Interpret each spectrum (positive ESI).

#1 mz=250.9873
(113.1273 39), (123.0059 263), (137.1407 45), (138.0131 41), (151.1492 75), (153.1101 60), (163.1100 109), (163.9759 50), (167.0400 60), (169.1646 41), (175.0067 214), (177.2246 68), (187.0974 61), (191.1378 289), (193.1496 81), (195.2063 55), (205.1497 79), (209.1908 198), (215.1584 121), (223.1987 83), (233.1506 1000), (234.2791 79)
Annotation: Likely inorganic or metal-containing ion. This scan alone may not settle the call. Eluted at 4641 s.

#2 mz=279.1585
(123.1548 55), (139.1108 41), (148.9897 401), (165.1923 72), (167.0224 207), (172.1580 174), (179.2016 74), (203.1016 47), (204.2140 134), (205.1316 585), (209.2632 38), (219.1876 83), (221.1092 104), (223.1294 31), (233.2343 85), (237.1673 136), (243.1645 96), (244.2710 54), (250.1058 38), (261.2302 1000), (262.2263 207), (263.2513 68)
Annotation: Tentative composition C16H23O4+. This scan alone may not settle the call. Much of the strong signal is not assigned to this ion. Eluted at 4643 s.

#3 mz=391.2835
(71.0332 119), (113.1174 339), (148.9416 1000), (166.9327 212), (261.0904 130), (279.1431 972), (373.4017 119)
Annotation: Tentative composition C24H39O4+. This scan alone may not settle the call. Much of the strong signal is not assigned to this ion. Eluted at 4648 s.

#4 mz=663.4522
(439.2025 130) (C26H32O4P+), (495.2646 1000) (C30H40O4P+), (551.3273 729) (C34H48O4P+), (607.3900 206) (C38H56O4P+)
Annotation: Tentatively Tris(2,4-di-tert-butylphenyl)phosphate, CC(C)(C)c1ccc(OP(=O)(Oc2ccc(C(C)(C)C)cc2C(C)(C)C)Oc2ccc(C(C)(C)C)cc2C(C)(C)C)c(C(C)(C)C)c1 (C42H63O4P, [M+H]+). Likely class: Organic phosphoric acids and derivatives. Eluted at 4648 s.
Structure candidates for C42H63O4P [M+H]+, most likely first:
  Tris(2,4-di-tert-butylphenyl)phosphate, CC(C)(C)c1ccc(OP(=O)(Oc2ccc(C(C)(C)C)cc2C(C)(C)C)Oc2ccc(C(C)(C)C)cc2C(C)(C)C)c(C(C)(C)C)c1 (0.54)
  tris(3,5-ditert-butylphenyl) phosphate, CC(C)(C)c1cc(OP(=O)(Oc2cc(C(C)(C)C)cc(C(C)(C)C)c2)Oc2cc(C(C)(C)C)cc(C(C)(C)C)c2)cc(C(C)(C)C)c1 (0.04)
  something else (0.42)

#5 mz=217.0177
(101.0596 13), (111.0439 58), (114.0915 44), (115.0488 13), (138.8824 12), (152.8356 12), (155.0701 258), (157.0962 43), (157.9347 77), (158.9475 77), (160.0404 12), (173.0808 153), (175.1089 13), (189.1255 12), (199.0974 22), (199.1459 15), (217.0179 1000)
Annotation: By mass alone: 111.0439 C6H7O2+. No confident formula. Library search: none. Eluted at 4649 s.

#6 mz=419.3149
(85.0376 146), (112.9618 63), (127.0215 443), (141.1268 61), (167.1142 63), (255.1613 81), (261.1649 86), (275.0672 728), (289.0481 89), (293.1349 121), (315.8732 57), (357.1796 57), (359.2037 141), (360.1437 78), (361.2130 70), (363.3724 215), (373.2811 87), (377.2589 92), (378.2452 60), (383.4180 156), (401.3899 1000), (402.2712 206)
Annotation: Tentative composition C26H43O4+. This scan alone may not settle the call. Much of the strong signal is not assigned to this ion. Eluted at 4654 s.

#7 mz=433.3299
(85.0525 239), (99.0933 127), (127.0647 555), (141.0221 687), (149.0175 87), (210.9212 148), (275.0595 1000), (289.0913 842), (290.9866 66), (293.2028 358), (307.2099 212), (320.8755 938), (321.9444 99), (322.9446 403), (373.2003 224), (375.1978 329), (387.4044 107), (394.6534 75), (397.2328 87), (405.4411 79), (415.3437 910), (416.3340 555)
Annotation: Tentative composition C27H45O4+. This scan alone may not settle the call. Much of the strong signal is not assigned to this ion. Eluted at 4660 s.

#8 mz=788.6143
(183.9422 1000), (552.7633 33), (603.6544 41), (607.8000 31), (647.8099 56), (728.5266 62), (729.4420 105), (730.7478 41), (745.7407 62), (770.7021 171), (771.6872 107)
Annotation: Tentative composition C44H87NO8P+. Much of the strong signal is not assigned to this ion. Eluted at 4663 s.

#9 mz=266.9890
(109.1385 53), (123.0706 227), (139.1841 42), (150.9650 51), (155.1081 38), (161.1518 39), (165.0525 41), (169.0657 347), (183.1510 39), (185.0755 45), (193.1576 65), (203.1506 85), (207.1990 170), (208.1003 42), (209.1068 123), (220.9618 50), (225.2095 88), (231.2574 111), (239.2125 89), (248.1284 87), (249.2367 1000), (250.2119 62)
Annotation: Likely inorganic or metal-containing ion. This scan alone may not settle the call. Eluted at 4667 s.

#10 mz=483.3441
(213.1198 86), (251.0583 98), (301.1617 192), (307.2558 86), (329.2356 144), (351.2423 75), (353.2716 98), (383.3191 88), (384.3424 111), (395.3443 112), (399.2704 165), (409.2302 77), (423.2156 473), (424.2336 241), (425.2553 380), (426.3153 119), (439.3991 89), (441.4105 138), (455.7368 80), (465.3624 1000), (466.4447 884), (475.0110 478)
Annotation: Tentative composition C29H48NaO4+. Another ion of the same compound would help confirm this. Eluted at 4670 s.

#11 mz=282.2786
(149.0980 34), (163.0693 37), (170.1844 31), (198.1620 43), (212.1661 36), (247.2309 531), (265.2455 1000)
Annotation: Tentative composition C18H36NO+. Much of the strong signal is not assigned to this ion. Eluted at 4674 s.

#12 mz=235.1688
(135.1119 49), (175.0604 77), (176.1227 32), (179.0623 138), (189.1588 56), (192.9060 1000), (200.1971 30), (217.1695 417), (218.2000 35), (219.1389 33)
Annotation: Tentative composition C15H23O2+. This scan alone may not settle the call. Much of the strong signal is not assigned to this ion. Eluted at 4679 s.

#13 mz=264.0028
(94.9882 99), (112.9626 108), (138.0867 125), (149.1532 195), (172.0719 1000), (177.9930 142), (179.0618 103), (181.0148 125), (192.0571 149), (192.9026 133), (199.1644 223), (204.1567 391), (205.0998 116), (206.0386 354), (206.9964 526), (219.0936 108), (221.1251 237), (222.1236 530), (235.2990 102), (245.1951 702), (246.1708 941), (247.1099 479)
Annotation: Tentative composition C4H12NO8P2+. Eluted at 4689 s.

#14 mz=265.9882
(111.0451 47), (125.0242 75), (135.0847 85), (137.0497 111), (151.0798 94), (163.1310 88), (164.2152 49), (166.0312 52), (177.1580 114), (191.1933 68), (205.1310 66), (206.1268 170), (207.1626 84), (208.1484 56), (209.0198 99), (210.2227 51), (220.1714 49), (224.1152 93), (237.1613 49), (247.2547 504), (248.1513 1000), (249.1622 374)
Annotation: Likely inorganic or metal-containing ion. This scan alone may not settle the call. Eluted at 4692 s.

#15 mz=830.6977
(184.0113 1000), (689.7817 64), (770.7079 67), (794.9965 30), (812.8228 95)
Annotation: Tentative composition C48H97NO7P+. This scan alone may not settle the call. Eluted at 4695 s.

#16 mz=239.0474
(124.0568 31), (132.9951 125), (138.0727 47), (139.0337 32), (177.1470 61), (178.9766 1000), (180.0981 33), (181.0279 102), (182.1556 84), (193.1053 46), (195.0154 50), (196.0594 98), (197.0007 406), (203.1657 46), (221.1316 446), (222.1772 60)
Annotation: Likely inorganic or metal-containing ion. This scan alone may not settle the call. Eluted at 4698 s.

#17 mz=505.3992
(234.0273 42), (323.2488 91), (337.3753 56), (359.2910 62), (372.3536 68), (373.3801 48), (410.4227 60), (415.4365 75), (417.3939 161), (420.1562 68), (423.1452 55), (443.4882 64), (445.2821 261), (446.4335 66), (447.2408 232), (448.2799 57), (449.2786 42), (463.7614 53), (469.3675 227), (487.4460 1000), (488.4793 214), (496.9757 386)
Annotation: Tentative composition C30H53N2O4+. This scan alone may not settle the call. Much of the strong signal is not assigned to this ion. Eluted at 4700 s.

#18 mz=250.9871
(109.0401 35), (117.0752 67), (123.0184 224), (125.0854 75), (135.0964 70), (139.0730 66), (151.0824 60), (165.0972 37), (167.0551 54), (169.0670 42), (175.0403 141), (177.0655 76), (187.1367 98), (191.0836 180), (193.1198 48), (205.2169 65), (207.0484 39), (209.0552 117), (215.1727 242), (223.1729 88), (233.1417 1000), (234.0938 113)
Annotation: Likely inorganic or metal-containing ion. This scan alone may not settle the call. Eluted at 4703 s.

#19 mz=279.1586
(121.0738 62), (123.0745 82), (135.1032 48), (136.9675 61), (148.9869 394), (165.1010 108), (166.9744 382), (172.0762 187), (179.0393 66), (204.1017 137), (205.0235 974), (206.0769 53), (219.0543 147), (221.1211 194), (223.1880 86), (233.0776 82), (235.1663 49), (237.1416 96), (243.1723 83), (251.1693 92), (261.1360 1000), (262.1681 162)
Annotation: Tentative composition C16H23O4+. This scan alone may not settle the call. Much of the strong signal is not assigned to this ion. Eluted at 4705 s.

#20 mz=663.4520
(439.2025 134) (C26H32O4P+), (495.2648 1000) (C30H40O4P+), (551.3276 696) (C34H48O4P+), (607.3900 199) (C38H56O4P+)
Annotation: Tentatively Tris(2,4-di-tert-butylphenyl)phosphate, CC(C)(C)c1ccc(OP(=O)(Oc2ccc(C(C)(C)C)cc2C(C)(C)C)Oc2ccc(C(C)(C)C)cc2C(C)(C)C)c(C(C)(C)C)c1 (C42H63O4P, [M+H]+). Eluted at 4709 s.
Structure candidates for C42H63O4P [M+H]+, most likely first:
  Tris(2,4-di-tert-butylphenyl)phosphate, CC(C)(C)c1ccc(OP(=O)(Oc2ccc(C(C)(C)C)cc2C(C)(C)C)Oc2ccc(C(C)(C)C)cc2C(C)(C)C)c(C(C)(C)C)c1 (0.54)
  tris(3,5-ditert-butylphenyl) phosphate, CC(C)(C)c1cc(OP(=O)(Oc2cc(C(C)(C)C)cc(C(C)(C)C)c2)Oc2cc(C(C)(C)C)cc(C(C)(C)C)c2)cc(C(C)(C)C)c1 (0.04)
  something else (0.42)

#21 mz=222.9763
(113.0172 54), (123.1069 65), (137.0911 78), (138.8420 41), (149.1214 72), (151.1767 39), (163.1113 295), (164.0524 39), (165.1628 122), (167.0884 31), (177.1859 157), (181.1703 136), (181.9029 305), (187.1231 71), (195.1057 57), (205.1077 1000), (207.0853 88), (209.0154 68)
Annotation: Likely inorganic or metal-containing ion. This scan alone may not settle the call. Eluted at 4713 s.

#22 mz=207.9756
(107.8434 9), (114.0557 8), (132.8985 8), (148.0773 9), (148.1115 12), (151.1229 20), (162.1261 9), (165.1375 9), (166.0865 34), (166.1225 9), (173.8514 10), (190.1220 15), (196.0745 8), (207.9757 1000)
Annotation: No confident formula. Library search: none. Eluted at 4713 s.

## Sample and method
Source: Homo sapiens
Mass spectrometer: LTQ Orbitrap Velos
Study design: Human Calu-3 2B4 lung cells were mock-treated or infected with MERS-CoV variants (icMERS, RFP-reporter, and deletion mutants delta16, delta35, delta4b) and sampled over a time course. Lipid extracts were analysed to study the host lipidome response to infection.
Run details: time: 7 hours; method: lipidomics, positive mode; treatment: MERS-CoV expressing RFP infection; material: Calu-3 2B4 cells
Project: Human Calu-3 cell lipidome response to an icMERS coronavirus
Keywords: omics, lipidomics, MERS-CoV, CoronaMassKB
